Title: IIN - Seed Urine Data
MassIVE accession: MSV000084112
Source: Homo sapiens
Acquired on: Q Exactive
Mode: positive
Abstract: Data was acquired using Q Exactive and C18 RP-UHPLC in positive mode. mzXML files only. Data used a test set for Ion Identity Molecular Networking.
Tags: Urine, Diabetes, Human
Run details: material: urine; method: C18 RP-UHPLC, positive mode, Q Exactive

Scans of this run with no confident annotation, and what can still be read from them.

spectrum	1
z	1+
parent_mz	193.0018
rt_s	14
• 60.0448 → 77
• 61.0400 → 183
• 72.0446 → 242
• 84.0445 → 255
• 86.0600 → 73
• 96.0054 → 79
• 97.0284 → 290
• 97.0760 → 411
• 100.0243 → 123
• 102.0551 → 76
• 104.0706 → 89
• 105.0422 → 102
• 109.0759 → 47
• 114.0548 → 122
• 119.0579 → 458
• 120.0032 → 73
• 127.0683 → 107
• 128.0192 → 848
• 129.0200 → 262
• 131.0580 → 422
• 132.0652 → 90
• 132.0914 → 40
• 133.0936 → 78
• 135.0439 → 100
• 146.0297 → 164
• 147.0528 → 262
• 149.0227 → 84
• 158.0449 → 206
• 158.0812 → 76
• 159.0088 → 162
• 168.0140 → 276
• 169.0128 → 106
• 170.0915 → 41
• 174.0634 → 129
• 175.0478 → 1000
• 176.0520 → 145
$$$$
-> Low-mass fragments fit 84.0445 C4H6NO+, 72.0446 C3H6NO+, 60.0448 C2H6NO+. Possible markers: 84.0445 (glutamate or glutamine fragment).

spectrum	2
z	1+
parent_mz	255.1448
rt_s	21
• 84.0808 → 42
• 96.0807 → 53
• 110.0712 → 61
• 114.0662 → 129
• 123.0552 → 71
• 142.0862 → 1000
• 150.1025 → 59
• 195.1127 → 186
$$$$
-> Best ion formula, uncertain: C11H19N4O3+.
Fragment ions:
  m/z 84.0808 C5H10N+
  m/z 96.0807 C6H10N+
  m/z 110.0712 C5H8N3+
  m/z 114.0662 C4H8N3O+
  m/z 123.0552 C6H7N2O+
  m/z 142.0862 C7H12NO2+
  m/z 150.1025 C8H12N3+
  m/z 195.1127 C10H15N2O2+ (CH4N2O lost)

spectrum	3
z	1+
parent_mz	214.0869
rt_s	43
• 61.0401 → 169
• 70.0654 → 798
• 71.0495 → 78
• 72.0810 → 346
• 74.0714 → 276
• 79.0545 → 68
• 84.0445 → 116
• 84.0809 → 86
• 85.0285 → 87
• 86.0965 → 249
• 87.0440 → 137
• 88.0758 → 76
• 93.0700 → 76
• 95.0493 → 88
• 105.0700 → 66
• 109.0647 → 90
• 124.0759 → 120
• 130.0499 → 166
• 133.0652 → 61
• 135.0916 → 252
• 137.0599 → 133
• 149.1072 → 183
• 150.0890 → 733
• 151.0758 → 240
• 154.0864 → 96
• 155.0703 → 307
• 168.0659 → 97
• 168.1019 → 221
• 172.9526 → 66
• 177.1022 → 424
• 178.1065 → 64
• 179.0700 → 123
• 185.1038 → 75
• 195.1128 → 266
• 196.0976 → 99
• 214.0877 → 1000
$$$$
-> Best ion formula, uncertain: C8H17NNaO2S+. Another ion of the same compound would help confirm this.

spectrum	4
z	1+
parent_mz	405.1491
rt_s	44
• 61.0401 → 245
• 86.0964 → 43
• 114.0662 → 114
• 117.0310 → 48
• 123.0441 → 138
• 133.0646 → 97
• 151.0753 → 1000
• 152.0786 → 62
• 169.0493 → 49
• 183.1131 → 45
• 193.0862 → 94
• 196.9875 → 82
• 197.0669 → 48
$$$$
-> Low-mass fragments fit 123.0441 C7H7O2+, 114.0662 C4H8N3O+.

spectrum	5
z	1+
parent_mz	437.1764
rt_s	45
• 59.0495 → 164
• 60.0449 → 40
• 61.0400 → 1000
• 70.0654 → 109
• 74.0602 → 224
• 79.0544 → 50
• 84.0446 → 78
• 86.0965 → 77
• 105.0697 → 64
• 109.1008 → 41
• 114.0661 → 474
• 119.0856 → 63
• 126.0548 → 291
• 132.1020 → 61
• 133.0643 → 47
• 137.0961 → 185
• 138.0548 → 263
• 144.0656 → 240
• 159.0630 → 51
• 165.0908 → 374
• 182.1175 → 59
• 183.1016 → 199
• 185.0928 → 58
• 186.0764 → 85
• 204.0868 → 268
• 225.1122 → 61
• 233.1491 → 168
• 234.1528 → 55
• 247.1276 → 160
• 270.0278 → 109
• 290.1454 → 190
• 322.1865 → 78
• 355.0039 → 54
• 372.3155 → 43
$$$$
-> Low-mass fragments fit 144.0656 C6H10NO3+, 138.0548 C7H8NO2+, 137.0961 C9H13O+, 132.1020 C6H14NO2+, 126.0548 C6H8NO2+, 119.0856 C9H11+, 114.0661 C4H8N3O+, 105.0697 C8H9+, 86.0965 C5H12N+, 84.0446 C4H6NO+, 79.0544 C6H7+, 74.0602 C3H8NO+, 70.0654 C4H8N+, 59.0495 C3H7O+.

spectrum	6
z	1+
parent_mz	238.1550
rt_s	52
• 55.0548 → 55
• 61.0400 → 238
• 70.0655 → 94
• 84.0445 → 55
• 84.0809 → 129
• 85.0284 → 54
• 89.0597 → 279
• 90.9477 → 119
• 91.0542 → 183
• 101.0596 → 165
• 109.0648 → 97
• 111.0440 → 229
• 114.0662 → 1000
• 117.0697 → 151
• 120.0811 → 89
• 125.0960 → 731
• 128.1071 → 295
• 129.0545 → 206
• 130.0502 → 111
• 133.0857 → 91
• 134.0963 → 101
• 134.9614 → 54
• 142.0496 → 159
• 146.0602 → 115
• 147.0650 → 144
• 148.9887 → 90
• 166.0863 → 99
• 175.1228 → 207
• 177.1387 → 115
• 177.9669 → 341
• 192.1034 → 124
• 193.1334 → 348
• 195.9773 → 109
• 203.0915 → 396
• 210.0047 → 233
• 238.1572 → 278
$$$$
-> Best ion formula, uncertain: C12H20N3O2+. The call may need more than this one scan.
Fragment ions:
  m/z 55.0548 C4H7+
  m/z 70.0655 C4H8N+
  m/z 84.0445 C4H6NO+
  m/z 84.0809 C5H10N+
  m/z 85.0284 C4H5O2+
  m/z 91.0542 C7H7+
  m/z 101.0596 C5H9O2+
  m/z 109.0648 C7H9O+
  m/z 111.0440 C6H7O2+
  m/z 114.0662 C4H8N3O+
  m/z 117.0697 C9H9+
  m/z 120.0811 C8H10N+
  m/z 125.0960 C8H13O+
  m/z 128.1071 C7H14NO+
  m/z 134.0963 C9H12N+
  m/z 146.0602 C9H8NO+ (C3H12N2O lost)
  m/z 166.0863 C9H12NO2+ (C3H8N2 lost)
  m/z 175.1228 C11H15N2+ (CH5NO2 lost)
  m/z 177.1387 C11H17N2+ (CH3NO2 lost)
  m/z 193.1334 C11H17N2O+ (CH3NO lost)
  m/z 238.1572 C12H20N3O2+ precursor
Chance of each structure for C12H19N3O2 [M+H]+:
  0.23 2-amino-6-(pyridin-2-ylmethylamino)hexanoic acid, NC(CCCCNCc1ccccn1)C(=O)O
  0.77 something else

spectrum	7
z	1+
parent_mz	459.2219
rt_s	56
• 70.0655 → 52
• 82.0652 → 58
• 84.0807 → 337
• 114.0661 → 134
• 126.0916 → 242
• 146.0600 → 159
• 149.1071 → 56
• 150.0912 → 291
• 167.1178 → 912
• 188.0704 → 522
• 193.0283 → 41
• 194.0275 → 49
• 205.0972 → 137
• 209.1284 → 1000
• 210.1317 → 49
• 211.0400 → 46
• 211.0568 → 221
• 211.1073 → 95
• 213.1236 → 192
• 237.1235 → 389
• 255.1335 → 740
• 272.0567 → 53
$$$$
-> Best ion formula, uncertain: C23H31N4O6+.
Fragment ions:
  m/z 70.0655 C4H8N+
  m/z 82.0652 C5H8N+
  m/z 84.0807 C5H10N+
  m/z 114.0661 C4H8N3O+
  m/z 126.0916 C7H12NO+
  m/z 146.0600 C9H8NO+
  m/z 149.1071 C9H13N2+
  m/z 150.0912 C9H12NO+
  m/z 167.1178 C9H15N2O+
  m/z 188.0704 C11H10NO2+
  m/z 205.0972 C11H13N2O2+
  m/z 209.1284 C11H17N2O2+
  m/z 211.1073 C10H15N2O3+
  m/z 213.1236 C10H17N2O3+
  m/z 237.1235 C12H17N2O3+
  m/z 255.1335 C12H19N2O4+

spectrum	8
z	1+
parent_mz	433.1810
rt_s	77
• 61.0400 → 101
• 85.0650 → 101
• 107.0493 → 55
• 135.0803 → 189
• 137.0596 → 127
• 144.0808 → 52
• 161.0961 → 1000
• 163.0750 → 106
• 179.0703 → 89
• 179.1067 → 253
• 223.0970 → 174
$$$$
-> Tentative formulas, best first: C18H29N2O10+, score 0.74. Under C18H29N2O10+: main product ions: 223.0970 C12H15O4+, 179.1067 C11H15O2+, 179.0703 C10H11O3+, 163.0750 C10H11O2+, 161.0961 C11H13O+, 144.0808 C10H10N+, 137.0596 C8H9O2+, 135.0803 C9H11O+, 107.0493 C7H7O+, 85.0650 C5H9O+.
